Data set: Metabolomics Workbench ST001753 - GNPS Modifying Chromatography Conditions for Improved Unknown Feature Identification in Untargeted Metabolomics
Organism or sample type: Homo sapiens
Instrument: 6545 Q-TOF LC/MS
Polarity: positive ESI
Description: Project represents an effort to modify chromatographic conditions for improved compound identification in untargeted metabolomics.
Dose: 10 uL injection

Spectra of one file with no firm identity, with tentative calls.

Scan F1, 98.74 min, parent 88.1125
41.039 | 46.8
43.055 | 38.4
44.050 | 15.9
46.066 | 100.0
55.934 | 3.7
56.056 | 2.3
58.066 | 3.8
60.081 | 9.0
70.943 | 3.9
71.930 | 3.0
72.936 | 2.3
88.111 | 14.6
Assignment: Likely formula C5H13N ([M+H]+, ion C5H14N+). Class: Organonitrogen compounds. Confidence 0.89.
Annotated peaks: 60.081 C3H10N+ (loss of C2H4); 46.066 C2H8N+ (loss of C3H6); 44.050 C2H6N+ (loss of C3H8); 43.055 C3H7+ (loss of C2H7N); 41.039 C3H5+ (loss of C2H9N)
Ranked candidates for C5H13N [M+H]+: 16% N-ethylpropan-1-amine, CCCNCC; 8% N,N-dimethylpropan-1-amine, CCCN(C)C; 4% N-ethylpropan-2-amine, CCNC(C)C; 3% methanidyl-methyl-propan-2-ylazanium, [CH2-][NH+](C)C(C)C; 69% not listed

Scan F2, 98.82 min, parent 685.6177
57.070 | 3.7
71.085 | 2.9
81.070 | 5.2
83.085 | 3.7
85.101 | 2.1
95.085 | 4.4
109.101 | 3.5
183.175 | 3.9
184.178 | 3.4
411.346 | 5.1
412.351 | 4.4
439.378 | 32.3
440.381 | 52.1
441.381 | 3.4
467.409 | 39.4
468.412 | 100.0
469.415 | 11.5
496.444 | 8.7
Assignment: Composition C41H82NO6+; not identified further. The selected precursor is its M+1 isotope peak.

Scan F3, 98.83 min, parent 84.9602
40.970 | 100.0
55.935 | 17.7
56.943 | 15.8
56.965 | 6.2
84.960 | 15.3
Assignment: Likely inorganic or metal-containing ion. Confidence 0.80.

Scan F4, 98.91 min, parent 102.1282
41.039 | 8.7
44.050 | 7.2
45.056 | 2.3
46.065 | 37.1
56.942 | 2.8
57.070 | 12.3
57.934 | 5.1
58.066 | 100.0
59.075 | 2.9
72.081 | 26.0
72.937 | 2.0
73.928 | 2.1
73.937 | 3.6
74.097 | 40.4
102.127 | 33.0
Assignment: Likely Triethylamine, CCN(CC)CC (C6H15N, [M+H]+). Class: Organonitrogen compounds. Confidence 0.80.
Annotated peaks: 102.127 C6H16N+ precursor; 74.097 C4H12N+ (loss of C2H4); 72.081 C4H10N+ (loss of C2H6); 58.066 C3H8N+ (loss of C3H8); 57.070 C4H9+ (loss of C2H7N); 46.065 C2H8N+ (loss of C4H8); 44.050 C2H6N+ (loss of C4H10); 41.039 C3H5+ (loss of C3H11N)
Ranked candidates for C6H15N [M+H]+: 80% Triethylamine, CCN(CC)CC; 20% not listed

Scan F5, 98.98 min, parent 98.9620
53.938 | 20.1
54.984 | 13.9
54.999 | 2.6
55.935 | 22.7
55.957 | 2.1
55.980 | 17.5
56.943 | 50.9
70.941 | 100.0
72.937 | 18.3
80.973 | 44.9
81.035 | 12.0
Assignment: Likely inorganic or metal-containing ion. Confidence 0.80.

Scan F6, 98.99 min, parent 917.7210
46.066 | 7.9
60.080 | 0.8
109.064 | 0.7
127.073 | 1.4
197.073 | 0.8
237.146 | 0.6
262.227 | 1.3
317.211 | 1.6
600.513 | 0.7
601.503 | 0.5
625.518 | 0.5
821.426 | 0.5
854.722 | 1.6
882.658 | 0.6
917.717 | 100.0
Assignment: Best ion formula, uncertain: C57H98NaO7+. This ion alone may not settle the call.

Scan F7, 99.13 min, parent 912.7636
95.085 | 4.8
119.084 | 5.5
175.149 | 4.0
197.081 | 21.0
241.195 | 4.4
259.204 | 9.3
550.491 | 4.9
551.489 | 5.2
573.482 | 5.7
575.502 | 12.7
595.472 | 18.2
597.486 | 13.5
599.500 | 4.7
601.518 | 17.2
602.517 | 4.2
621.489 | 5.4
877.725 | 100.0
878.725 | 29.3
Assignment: Best ion formula, uncertain: C57H102NO7+. Class: Glycerolipids. Confidence 0.78.
Annotated peaks: 878.725 C56H96NO6+ (loss of CH6O); 877.725 C57H97O6+ (loss of H2O + NH3); 601.518 C39H69O4+; 597.486 C39H65O4+; 595.472 C39H63O4+; 575.502 C37H67O4+; 259.204 C18H27O+; 241.195 C18H25+; 197.081 C10H13O4+; 95.085 C7H11+

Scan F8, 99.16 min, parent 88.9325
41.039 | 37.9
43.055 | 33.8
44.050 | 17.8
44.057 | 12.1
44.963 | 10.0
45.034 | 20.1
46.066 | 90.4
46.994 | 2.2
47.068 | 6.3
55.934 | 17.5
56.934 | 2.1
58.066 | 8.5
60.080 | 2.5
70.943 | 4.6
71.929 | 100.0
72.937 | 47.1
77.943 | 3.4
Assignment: Probably not a sample metabolite as such: iron adduct ion, FeHO2+. Confidence 0.97.

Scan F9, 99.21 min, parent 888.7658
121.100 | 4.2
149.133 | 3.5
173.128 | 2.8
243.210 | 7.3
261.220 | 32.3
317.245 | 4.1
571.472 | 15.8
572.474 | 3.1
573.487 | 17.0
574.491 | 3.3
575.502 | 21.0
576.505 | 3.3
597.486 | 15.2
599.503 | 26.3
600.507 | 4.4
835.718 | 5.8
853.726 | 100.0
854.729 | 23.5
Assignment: Likely formula C55H98O7 ([M+NH4]+, ion C55H102NO7+). Class: Glycerolipids. Confidence 0.95.
Annotated peaks: 853.726 C55H97O6+ (loss of H2O + NH3); 835.718 C55H95O5+ (loss of 2 H2O + NH3); 599.503 C39H67O4+; 575.502 C37H67O4+; 573.487 C37H65O4+; 571.472 C37H63O4+; 261.220 C18H29O+; 243.210 C18H27+

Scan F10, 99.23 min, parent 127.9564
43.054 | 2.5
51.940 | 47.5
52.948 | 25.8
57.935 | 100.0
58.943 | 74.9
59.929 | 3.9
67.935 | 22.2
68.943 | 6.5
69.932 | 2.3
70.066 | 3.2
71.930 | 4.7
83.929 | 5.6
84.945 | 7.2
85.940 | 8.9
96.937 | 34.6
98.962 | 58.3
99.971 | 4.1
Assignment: Likely inorganic or metal-containing ion. Confidence 0.80.

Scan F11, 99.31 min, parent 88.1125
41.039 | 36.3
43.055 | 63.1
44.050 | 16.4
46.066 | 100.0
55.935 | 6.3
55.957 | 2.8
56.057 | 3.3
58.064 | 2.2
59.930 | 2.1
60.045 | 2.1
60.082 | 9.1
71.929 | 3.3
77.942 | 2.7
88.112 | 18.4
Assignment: Likely formula C5H13N ([M+H]+, ion C5H14N+). Class: Organonitrogen compounds. Confidence 0.89.
Annotated peaks: 88.112 C5H14N+ precursor; 60.082 C3H10N+ (loss of C2H4); 46.066 C2H8N+ (loss of C3H6); 44.050 C2H6N+ (loss of C3H8); 43.055 C3H7+ (loss of C2H7N); 41.039 C3H5+ (loss of C2H9N)
Ranked candidates for C5H13N [M+H]+: 16% N-ethylpropan-1-amine, CCCNCC; 8% N,N-dimethylpropan-1-amine, CCCN(C)C; 4% N-ethylpropan-2-amine, CCNC(C)C; 3% methanidyl-methyl-propan-2-ylazanium, [CH2-][NH+](C)C(C)C; 69% not listed

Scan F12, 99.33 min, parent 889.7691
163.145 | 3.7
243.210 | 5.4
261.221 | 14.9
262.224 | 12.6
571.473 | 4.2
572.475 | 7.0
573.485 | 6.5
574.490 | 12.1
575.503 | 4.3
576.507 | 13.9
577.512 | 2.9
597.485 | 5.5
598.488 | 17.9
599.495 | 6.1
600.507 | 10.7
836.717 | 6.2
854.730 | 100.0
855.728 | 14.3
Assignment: Best ion formula, uncertain: C55H102NO7+. The selected precursor is its M+1 isotope peak.

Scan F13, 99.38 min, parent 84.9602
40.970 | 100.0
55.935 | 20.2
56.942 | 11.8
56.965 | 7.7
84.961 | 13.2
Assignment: Likely inorganic or metal-containing ion. Confidence 0.80.

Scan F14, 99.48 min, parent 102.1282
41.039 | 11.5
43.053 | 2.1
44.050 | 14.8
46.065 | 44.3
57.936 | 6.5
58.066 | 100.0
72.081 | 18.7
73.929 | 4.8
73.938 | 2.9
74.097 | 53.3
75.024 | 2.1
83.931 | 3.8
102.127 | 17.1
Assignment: Likely Triethylamine, CCN(CC)CC (C6H15N, [M+H]+). Class: Organonitrogen compounds. Confidence 0.80.
Annotated peaks: 102.127 C6H16N+ precursor; 74.097 C4H12N+ (loss of C2H4); 72.081 C4H10N+ (loss of C2H6); 58.066 C3H8N+ (loss of C3H8); 46.065 C2H8N+ (loss of C4H8); 44.050 C2H6N+ (loss of C4H10); 41.039 C3H5+ (loss of C3H11N)
Ranked candidates for C6H15N [M+H]+: 80% Triethylamine, CCN(CC)CC; 20% not listed

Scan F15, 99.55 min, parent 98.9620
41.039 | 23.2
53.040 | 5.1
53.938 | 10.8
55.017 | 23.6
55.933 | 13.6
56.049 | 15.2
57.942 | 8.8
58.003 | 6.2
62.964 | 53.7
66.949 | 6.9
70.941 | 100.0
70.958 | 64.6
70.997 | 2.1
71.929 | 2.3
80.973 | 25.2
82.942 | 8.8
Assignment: Likely inorganic or metal-containing ion. This scan alone may not settle the call. Confidence 0.78.

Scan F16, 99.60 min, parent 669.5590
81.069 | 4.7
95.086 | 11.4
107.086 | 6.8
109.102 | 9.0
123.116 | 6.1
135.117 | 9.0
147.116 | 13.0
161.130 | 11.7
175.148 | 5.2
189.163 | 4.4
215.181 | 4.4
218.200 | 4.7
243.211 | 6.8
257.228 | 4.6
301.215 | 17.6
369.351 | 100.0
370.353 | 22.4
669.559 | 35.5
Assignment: A weak lead: CE 18:3, C45H74O2, [M+Na]+. Confidence 0.59.
Annotated peaks: 669.559 C45H74NaO2+ precursor; 369.351 C27H45+; 301.215 C20H29O2+; 243.211 C18H27+; 189.163 C14H21+; 175.148 C13H19+; 147.116 C11H15+; 135.117 C10H15+; 123.116 C9H15+; 109.102 C8H13+; 107.086 C8H11+; 95.086 C7H11+; 81.069 C6H9+

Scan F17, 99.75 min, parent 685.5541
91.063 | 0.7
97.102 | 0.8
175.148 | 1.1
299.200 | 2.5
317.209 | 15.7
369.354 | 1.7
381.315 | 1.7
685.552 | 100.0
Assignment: Likely formula C45H74O3 ([M+Na]+, ion C45H74NaO3+). Class: Steroids and steroid derivatives. Confidence 0.78.
Annotated peaks: 685.552 C45H74NaO3+ precursor; 381.315 C27H41O+; 317.209 C18H30NaO3+; 299.200 C20H27O2+; 175.148 C13H19+; 97.102 C7H13+

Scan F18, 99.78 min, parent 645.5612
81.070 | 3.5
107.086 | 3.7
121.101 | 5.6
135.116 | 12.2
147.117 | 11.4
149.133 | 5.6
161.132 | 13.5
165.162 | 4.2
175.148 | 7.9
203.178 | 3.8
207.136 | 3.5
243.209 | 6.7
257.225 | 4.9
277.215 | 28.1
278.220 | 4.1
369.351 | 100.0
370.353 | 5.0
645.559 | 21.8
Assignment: A weak lead: CE 18:4, C45H72O2, [M+H]+. Confidence 0.63.
Annotated peaks: 645.559 C45H73O2+ precursor; 369.351 C27H45+; 277.215 C18H29O2+; 175.148 C13H19+; 161.132 C12H17+; 149.133 C11H17+; 147.117 C11H15+; 135.116 C10H15+; 121.101 C9H13+

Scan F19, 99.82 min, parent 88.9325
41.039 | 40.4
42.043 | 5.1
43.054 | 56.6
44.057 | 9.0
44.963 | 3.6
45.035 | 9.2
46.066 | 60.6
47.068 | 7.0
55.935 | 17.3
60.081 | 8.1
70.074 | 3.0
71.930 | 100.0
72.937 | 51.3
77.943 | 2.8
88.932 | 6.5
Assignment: Probably not a sample metabolite as such: iron adduct ion, FeHO2+. Confidence 0.97.

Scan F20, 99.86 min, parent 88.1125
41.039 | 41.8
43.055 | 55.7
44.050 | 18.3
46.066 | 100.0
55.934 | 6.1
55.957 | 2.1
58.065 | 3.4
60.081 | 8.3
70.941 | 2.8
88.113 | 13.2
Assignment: Likely formula C5H13N ([M+H]+, ion C5H14N+). Class: Organonitrogen compounds. Confidence 0.89.
Annotated peaks: 88.113 C5H14N+ precursor; 60.081 C3H10N+ (loss of C2H4); 46.066 C2H8N+ (loss of C3H6); 44.050 C2H6N+ (loss of C3H8); 43.055 C3H7+ (loss of C2H7N); 41.039 C3H5+ (loss of C2H9N)
Ranked candidates for C5H13N [M+H]+: 16% N-ethylpropan-1-amine, CCCNCC; 8% N,N-dimethylpropan-1-amine, CCCN(C)C; 4% N-ethylpropan-2-amine, CCNC(C)C; 3% methanidyl-methyl-propan-2-ylazanium, [CH2-][NH+](C)C(C)C; 69% not listed

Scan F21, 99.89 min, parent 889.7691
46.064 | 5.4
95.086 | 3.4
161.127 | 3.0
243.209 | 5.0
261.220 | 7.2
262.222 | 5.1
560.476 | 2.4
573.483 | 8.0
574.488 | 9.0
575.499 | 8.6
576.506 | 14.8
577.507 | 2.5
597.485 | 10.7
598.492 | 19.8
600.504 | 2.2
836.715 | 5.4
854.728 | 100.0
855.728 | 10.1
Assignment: Composition C55H102NO7+; not identified further. The selected precursor is its M+1 isotope peak.

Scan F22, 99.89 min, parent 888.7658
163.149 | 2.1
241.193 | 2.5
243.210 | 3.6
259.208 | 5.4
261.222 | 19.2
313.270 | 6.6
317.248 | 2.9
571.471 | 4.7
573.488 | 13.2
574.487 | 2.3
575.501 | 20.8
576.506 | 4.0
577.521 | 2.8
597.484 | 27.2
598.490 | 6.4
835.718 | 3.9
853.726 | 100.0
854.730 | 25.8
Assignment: Likely formula C55H98O7 ([M+NH4]+, ion C55H102NO7+). Class: Glycerolipids. Confidence 0.96.
Annotated peaks: 853.726 C55H97O6+ (loss of H2O + NH3); 575.501 C37H67O4+; 573.488 C37H65O4+; 571.471 C37H63O4+

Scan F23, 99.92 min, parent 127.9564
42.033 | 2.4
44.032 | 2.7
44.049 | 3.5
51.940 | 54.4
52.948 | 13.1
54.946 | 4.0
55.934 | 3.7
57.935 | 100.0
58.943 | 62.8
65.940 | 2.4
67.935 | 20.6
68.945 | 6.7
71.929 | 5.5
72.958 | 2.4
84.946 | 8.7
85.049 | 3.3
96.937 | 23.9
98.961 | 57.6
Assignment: Likely inorganic or metal-containing ion. Confidence 0.80.

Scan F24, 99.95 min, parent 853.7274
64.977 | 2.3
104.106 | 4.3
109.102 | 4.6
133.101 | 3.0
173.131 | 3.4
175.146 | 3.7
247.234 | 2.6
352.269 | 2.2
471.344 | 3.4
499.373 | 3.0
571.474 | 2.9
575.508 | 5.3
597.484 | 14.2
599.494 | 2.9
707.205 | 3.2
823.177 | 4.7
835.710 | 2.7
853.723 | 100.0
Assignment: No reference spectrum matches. No confident formula. Fragments with one fitting formula: 133.101 C10H13+.

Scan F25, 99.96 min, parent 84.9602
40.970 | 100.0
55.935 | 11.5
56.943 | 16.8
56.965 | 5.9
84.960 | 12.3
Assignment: Likely inorganic or metal-containing ion. Confidence 0.80.
